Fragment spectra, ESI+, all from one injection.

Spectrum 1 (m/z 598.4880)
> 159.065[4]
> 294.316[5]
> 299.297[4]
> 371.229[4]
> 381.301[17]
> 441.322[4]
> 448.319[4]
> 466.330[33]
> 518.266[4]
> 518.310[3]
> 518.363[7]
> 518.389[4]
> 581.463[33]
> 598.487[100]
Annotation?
Precursor loses NH3 to 581.463. RT = 177 s

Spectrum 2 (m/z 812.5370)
> 184.073[10]
> 616.174[1]
> 617.180[3]
> 618.005[2]
> 618.179[11]
> 629.475[6]
> 671.491[1] "C41H67O7+"
> 753.466[6] "C39H71NaO10P+ (loss of C3H9N)"
> 778.504[2]
> 794.481[1]
> 794.523[3]
> 796.513[13] "C41H76NNaO10P+ (loss of CH4)"
> 809.964[1]
> 812.540[100] "C42H80NNaO10P+ (precursor)"
Best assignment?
Ion formula probably C42H80NNaO10P+. This ion alone may not settle the call. Estimated probability 0.84. RT = 211 s

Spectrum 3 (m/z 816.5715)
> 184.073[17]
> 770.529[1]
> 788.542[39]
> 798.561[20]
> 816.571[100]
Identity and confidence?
Precursor loses H2O to 798.561, C2H4 to 788.542. RT = 219 s

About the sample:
Source: Rattus norvegicus
Preparation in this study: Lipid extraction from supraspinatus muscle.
This injection: setting: left shoulder; material: supraspinatus muscle; health: rotator cuff tear; time: 60 days after surgery
Data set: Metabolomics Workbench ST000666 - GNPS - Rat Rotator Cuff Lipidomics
